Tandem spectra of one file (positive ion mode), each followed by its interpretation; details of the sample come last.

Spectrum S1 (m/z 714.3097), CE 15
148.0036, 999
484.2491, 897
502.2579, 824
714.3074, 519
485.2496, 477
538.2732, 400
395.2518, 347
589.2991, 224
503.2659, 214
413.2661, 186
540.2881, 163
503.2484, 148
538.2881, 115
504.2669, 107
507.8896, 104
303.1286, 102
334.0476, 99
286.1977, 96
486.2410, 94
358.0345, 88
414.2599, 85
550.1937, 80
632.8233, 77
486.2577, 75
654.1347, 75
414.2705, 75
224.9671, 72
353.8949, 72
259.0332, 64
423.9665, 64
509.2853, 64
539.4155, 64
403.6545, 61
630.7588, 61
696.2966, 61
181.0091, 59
Best ion formula, uncertain: C32H53NNaO13S+. Likely class: Steroids and steroid derivatives. (p = 0.82). It comes off at 275 s.
Peak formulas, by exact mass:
- 714.3074: precursor
- 414.2599: C23H37NNaO4+
- 286.1977: C13H29NNaO4+
- 224.9671: C3H6NaO8S+
- 181.0091: C10H6NaS+

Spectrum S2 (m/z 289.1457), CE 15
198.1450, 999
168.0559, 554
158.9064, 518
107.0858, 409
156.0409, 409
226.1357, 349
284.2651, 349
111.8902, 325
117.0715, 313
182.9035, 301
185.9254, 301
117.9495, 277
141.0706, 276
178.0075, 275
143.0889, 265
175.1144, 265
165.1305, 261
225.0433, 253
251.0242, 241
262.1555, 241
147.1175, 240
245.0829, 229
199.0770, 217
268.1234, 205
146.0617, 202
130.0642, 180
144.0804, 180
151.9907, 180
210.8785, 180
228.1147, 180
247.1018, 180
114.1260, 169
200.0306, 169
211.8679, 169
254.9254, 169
Precursor loses C6H10O4 to 143.0889. Low-mass fragments fit 147.1175 C11H15+, 141.0706 C11H9+, 107.0858 C8H11+. It comes off at 278 s.

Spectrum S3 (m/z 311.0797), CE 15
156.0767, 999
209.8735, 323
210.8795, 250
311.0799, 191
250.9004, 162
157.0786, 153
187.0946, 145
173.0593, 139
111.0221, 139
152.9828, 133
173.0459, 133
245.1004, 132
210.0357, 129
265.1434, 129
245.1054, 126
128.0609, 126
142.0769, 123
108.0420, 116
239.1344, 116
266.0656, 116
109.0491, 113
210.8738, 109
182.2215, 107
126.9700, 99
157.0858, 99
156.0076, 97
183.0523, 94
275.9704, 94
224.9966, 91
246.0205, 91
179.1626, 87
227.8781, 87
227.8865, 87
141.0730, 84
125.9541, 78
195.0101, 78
Tentatively Sulfadimethoxine, COc1cc(NS(=O)(=O)c2ccc(N)cc2)nc(OC)n1 (C12H14N4O4S, [M+H]+). (p = 0.59). It comes off at 281 s.
Peak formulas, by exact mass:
- 311.0799: precursor
- 245.1054: C12H13N4O2+ (H2O2S lost)
- 224.9966: C8H5N2O4S+ (C4H10N2 lost)
- 195.0101: C9H7O3S+
- 183.0523: C6H7N4O3+
- 173.0459: C8H5N4O+
- 157.0858: C8H13O3+
- 156.0767: C6H10N3O2+
- 141.0730: C8H13S+
- 109.0491: C3H9O4+
Candidates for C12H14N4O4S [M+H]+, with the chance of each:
- 59% Sulfadimethoxine, COc1cc(NS(=O)(=O)c2ccc(N)cc2)nc(OC)n1
- 15% Sulfadoxine, COc1ncnc(NS(=O)(=O)c2ccc(N)cc2)c1OC
- 5% sulphamoprine, COc1cc(OC)nc(NS(=O)(=O)c2ccc(N)cc2)n1
- 21% none of these

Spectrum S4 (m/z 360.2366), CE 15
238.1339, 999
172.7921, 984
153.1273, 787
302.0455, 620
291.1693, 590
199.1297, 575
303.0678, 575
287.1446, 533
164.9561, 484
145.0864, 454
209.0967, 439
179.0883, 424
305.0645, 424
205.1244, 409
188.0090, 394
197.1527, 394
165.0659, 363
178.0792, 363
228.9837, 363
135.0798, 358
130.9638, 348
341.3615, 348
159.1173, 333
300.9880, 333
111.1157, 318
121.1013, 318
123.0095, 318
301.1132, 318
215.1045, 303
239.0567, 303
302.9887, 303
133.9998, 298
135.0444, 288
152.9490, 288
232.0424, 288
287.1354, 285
Low-mass fragments fit 159.1173 C12H15+, 121.1013 C9H13+, 111.1157 C8H15+. It comes off at 292 s.

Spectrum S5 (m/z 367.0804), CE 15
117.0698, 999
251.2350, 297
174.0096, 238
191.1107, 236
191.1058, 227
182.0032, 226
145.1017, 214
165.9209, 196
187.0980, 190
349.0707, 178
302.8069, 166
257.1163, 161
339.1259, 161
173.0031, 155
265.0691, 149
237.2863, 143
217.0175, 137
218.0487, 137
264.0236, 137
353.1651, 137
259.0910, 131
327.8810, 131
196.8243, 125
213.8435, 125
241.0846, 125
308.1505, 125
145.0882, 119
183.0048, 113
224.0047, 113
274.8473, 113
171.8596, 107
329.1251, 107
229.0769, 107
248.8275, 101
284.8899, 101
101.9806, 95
Precursor loses H2O to 349.0707. Low-mass fragments fit 145.1017 C11H13+, 117.0698 C9H9+. Candidate ion formulas, none certain: C12H19N2O9S+, score 0.34. It comes off at 311 s.

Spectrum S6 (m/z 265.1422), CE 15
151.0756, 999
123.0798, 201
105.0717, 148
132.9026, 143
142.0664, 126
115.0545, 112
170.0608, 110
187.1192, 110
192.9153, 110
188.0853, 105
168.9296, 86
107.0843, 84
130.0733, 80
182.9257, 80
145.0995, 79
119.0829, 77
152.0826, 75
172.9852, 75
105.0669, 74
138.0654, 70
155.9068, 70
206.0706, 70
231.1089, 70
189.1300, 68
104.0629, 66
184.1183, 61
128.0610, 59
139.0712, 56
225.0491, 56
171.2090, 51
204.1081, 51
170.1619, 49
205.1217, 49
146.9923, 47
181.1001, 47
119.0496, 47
Best ion formula, uncertain: C15H21O4+. (p = 0.63). It comes off at 323 s.
Peak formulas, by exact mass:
- 205.1217: C13H17O2+ (C2H4O2 lost)
- 181.1001: C14H13+ (CH8O4 lost)
- 151.0756: C9H11O2+
- 123.0798: C8H11O+
- 119.0496: C8H7O+
- 115.0545: C9H7+
- 107.0843: C8H11+
Candidates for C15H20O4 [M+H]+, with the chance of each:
- 31% Gamma-CEHC, Cc1c(O)cc2c(c1C)OC(C)(CCC(=O)O)CC2
- 69% none of these

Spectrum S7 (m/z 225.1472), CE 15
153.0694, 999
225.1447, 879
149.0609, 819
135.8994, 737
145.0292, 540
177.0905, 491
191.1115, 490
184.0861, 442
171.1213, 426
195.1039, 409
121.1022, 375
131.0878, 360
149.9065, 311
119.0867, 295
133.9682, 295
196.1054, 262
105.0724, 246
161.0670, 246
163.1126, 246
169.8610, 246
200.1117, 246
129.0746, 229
Unknown. It comes off at 331 s.

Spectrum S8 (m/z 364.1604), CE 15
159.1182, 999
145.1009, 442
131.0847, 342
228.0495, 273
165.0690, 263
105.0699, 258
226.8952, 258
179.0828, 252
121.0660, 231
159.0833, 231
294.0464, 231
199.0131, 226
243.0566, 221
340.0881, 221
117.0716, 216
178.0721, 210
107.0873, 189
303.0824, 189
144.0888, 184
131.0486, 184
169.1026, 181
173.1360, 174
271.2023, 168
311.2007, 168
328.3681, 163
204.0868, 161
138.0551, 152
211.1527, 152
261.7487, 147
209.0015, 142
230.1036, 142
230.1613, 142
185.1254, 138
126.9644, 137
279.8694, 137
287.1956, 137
Low-mass fragments fit 159.1182 C12H15+, 121.0660 C8H9O+, 105.0699 C8H9+. It comes off at 340 s.

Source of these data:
MS platform: Waters SYNAPT G2-S
